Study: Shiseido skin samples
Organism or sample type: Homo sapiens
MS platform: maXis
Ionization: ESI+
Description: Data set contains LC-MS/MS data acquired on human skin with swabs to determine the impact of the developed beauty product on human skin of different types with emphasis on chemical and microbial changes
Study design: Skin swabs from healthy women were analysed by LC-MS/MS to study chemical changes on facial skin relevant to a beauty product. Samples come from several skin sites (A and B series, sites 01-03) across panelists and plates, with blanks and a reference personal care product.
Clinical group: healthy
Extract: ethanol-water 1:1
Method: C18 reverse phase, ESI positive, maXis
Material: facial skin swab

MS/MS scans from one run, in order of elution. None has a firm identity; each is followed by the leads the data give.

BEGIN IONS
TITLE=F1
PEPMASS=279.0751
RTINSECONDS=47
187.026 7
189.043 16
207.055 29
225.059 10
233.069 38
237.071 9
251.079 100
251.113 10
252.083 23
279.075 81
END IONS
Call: Tentative composition C16H11N2O3+. This scan alone may not settle the call.
Peak formulas, by exact mass: 279.075 = C16H11N2O3+ precursor | 251.079 = C15H11N2O2+ (loss of CO) | 233.069 = C15H9N2O+ (loss of CH2O2) | 207.055 = C13H7N2O+ (loss of C3H4O2)

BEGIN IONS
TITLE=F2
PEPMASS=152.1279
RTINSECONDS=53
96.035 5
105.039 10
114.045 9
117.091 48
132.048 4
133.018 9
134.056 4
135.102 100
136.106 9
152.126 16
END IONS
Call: Ion C6H18NO3+, likely [M+NH4]+ of C6H14O3; structure open. Class: Organooxygen compounds.
Peak formulas, by exact mass: 152.126 = C6H18NO3+ precursor | 135.102 = C6H15O3+ (loss of NH3) | 117.091 = C6H13O2+ (loss of H2O + NH3)
Ranked candidates for C6H14O3 [M+NH4]+: 1,1'-oxydi-2-propanol, CC(O)COCC(C)O (0.17) | poly(propylene glycol) macromolecule, CC(O)COC(C)CO (0.12) | 3-(3-hydroxypropoxy)propan-1-ol, OCCCOCCCO (0.07) | other (0.64)

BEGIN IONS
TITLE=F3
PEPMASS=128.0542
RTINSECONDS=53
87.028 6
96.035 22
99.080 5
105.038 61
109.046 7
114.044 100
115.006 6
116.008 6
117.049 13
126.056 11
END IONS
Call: Tentative composition C6H10NS+. This scan alone may not settle the call. Some main peaks are unassigned, so the spectrum may be mixed.

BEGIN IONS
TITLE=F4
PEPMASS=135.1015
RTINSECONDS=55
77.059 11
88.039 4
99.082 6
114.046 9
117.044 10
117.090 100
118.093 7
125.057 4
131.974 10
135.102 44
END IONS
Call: Ion C6H15O3+, likely [M+H]+ of C6H14O3; structure open. Class: Organooxygen compounds. This scan alone may not settle the call.
Peak formulas, by exact mass: 135.102 = C6H15O3+ precursor | 117.090 = C6H13O2+ (loss of H2O) | 99.082 = C6H11O+ (loss of 2 H2O) | 77.059 = C3H9O2+ (loss of C3H6O)

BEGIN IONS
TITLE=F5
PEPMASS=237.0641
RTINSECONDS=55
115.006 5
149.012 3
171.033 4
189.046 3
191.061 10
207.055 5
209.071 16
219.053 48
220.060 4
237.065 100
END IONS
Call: Likely metal adduct ion.

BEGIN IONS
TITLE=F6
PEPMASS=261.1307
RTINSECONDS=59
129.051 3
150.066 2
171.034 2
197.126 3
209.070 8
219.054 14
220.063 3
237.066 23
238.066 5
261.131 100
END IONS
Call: Tentative composition C10H22NaO6+. This ion alone may not settle the call.

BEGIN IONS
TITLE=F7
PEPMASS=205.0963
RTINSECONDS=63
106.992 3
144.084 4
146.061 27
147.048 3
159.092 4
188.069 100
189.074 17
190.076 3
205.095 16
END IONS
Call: Likely Tryptophan, NC(Cc1c[nH]c2ccccc12)C(=O)O (C11H12N2O2, [M+H]+). Class: Indoles and derivatives.
Peak formulas, by exact mass: 205.095 = C11H13N2O2+ precursor | 188.069 = C11H10NO2+ (loss of NH3) | 159.092 = C10H11N2+ tryptophan immonium | 146.061 = C9H8NO+ (loss of C2H5NO)
Ranked candidates for C11H12N2O2 [M+H]+: Tryptophan, NC(Cc1c[nH]c2ccccc12)C(=O)O (0.81) | other (0.19)

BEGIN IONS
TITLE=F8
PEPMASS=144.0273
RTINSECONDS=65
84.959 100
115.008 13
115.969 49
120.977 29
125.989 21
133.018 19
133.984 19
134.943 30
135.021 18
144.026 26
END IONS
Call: Likely inorganic or metal-containing ion.

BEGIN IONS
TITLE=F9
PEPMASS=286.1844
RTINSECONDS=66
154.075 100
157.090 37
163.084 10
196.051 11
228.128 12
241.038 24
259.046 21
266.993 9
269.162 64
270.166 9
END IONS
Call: Tentative composition C11H28NO7+. This scan alone may not settle the call. Some main peaks are unassigned, so the spectrum may be mixed.

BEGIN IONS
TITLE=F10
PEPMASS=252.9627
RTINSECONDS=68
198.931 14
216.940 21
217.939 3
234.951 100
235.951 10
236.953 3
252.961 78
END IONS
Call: Likely inorganic or metal-containing ion.

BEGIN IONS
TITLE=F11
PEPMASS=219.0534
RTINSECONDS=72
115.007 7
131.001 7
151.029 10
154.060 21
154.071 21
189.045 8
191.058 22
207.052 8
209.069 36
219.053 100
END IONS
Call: Probably not a sample metabolite as such: calcium adduct ion, CaC7H15O5+. This scan alone may not settle the call.

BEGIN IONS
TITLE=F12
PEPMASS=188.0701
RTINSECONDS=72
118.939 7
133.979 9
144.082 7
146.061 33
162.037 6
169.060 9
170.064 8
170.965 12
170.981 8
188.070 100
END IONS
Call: Composition C11H10NO2+; not identified further.

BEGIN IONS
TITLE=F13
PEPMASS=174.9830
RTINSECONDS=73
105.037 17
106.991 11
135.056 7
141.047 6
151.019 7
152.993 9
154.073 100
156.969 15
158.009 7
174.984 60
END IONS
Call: Likely inorganic or metal-containing ion. This scan alone may not settle the call.

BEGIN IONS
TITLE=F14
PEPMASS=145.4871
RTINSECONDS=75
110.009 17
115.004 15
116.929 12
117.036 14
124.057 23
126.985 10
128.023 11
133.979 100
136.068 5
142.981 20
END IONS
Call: Likely inorganic or metal-containing ion. This scan alone may not settle the call.

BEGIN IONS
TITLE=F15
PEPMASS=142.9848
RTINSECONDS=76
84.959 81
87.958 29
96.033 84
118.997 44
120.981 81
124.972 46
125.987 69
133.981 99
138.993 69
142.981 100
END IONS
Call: Likely inorganic or metal-containing ion.
